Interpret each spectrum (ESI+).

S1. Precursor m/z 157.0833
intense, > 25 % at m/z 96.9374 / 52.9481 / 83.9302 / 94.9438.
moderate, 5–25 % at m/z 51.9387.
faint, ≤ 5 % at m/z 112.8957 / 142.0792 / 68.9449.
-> Likely inorganic or metal-containing ion.

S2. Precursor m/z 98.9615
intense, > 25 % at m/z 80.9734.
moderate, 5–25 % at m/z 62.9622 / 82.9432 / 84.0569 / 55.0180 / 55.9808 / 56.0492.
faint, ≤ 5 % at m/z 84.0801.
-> Likely inorganic or metal-containing ion.

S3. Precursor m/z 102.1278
intense, > 25 % at m/z 58.0657 [C3H8N+ (loss of C3H8)] / 102.1276 [C6H16N+ precursor] / 74.0968 [C4H12N+ (loss of C2H4)] / 46.0657 [C2H8N+ (loss of C4H8)].
moderate, 5–25 % at m/z 72.0807 [C4H10N+ (loss of C2H6)] / 41.0388 [C3H5+ (loss of C3H11N)] / 57.0709 / 44.0504.
faint, ≤ 5 % at m/z 72.9378 / 46.0289.
-> [M+H]+ of C6H15N, probably Triethylamine, CCN(CC)CC. Likely class: Organonitrogen compounds.
Chance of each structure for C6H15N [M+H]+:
Triethylamine, CCN(CC)CC: 80%
something else: 20%

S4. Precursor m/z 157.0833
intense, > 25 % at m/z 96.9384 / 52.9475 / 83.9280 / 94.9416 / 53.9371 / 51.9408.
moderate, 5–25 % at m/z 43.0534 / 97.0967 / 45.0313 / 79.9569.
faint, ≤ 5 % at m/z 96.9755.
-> Likely inorganic or metal-containing ion.

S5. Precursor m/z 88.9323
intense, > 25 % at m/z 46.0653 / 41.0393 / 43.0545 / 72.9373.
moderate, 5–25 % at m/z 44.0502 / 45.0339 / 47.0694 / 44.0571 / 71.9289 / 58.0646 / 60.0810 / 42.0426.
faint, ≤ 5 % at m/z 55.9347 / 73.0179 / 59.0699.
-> Probably not a sample metabolite as such: iron adduct ion, FeHO2+.

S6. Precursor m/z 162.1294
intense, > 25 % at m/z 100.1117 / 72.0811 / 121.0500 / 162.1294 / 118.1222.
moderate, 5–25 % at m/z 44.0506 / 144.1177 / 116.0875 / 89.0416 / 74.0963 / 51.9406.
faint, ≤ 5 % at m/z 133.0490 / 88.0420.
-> Neutral losses: H2O to 144.1177, C2H6O to 116.0875. Fragments with one fitting formula: 100.1117 C6H14N+, 74.0963 C4H12N+. No confident formula. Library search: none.

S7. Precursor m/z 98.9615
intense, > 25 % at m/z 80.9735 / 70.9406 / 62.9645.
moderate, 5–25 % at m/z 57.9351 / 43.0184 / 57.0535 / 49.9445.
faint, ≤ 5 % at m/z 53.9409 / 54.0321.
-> Likely inorganic or metal-containing ion.

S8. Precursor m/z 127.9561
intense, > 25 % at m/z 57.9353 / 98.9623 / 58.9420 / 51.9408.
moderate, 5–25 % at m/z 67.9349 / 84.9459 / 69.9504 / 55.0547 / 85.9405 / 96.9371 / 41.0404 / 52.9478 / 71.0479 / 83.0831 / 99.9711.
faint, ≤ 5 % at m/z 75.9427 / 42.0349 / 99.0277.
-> Likely inorganic or metal-containing ion.

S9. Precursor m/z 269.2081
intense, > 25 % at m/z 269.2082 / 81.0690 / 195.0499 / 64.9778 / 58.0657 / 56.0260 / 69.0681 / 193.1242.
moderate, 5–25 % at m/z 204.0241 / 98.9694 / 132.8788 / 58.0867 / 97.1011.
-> Fragments with one fitting formula: 58.0657 C3H8N+. No confident formula. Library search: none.

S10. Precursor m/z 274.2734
intense, > 25 % at m/z 274.2723 [C16H36NO2+ precursor].
moderate, 5–25 % at m/z 106.0839 / 70.0651 [C4H8N+] / 44.0480 / 102.0904 [C5H12NO+ (loss of C11H24O)] / 88.0762 [C4H10NO+ (loss of C12H26O)] / 43.0539 [C3H7+] / 231.1125 / 41.0381 [C3H5+] / 168.8663.
faint, ≤ 5 % at m/z 256.2640 [C16H34NO+ (loss of H2O)] / 156.8902 / 70.0949 / 198.2496 / 198.9320.
-> Ion formula C16H36NO2+; adduct and structure open.

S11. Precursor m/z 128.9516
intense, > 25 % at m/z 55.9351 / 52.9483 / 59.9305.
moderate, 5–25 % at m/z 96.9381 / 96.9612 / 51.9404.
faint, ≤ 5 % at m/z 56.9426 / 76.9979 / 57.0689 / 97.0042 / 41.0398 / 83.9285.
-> Likely inorganic or metal-containing ion.

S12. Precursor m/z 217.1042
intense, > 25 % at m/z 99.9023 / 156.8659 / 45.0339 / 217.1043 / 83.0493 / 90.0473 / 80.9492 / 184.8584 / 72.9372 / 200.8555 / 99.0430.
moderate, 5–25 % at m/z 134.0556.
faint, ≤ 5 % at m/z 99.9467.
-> Fragments with one fitting formula: 45.0339 C2H5O+. No confident formula. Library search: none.

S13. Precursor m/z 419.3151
intense, > 25 % at m/z 149.0234 [C8H5O3+] / 71.0856 [C5H11+] / 57.0703 [C4H9+].
moderate, 5–25 % at m/z 43.0542 [C3H7+] / 85.1013 [C6H13+] / 41.0385 [C3H5+] / 151.1497 / 324.8494 / 58.0721 / 293.1768 / 326.0294 / 176.0673 / 64.9784.
faint, ≤ 5 % at m/z 153.1312 / 312.8037 / 357.9695 / 45.0335.
-> [M+H]+ of C26H42O4; a weak lead is Diisononyl phthalate, CC(C)CCCCCCOC(=O)c1ccccc1C(=O)OCCCCCCC(C)C or something close to it. Likely class: Benzene and substituted derivatives.
Chance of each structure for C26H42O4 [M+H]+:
Diisononyl phthalate, CC(C)CCCCCCOC(=O)c1ccccc1C(=O)OCCCCCCC(C)C: 69%
Bis(3,5,5-trimethylhexyl) phthalate, CC(CCOC(=O)c1ccccc1C(=O)OCCC(C)CC(C)(C)C)CC(C)(C)C: 8%
something else: 23%

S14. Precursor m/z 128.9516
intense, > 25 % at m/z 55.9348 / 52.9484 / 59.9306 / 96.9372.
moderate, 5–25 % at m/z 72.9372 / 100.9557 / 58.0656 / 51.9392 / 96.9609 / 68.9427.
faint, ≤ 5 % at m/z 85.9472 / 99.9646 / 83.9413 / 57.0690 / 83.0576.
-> Likely inorganic or metal-containing ion.

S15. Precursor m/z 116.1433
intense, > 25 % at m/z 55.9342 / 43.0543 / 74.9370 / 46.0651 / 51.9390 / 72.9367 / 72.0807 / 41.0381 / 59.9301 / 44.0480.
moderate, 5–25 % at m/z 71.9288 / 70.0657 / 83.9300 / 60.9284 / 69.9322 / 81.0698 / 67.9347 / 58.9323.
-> Ion C7H18N+, likely [M+H]+ of C7H17N; structure open. Some main peaks are unassigned, so the spectrum may be mixed.

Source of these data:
Organism: Homo sapiens
MS platform: 6545 Q-TOF LC/MS
Project: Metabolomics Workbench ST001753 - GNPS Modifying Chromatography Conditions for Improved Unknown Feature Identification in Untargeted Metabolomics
Keywords: GNPS
MassIVE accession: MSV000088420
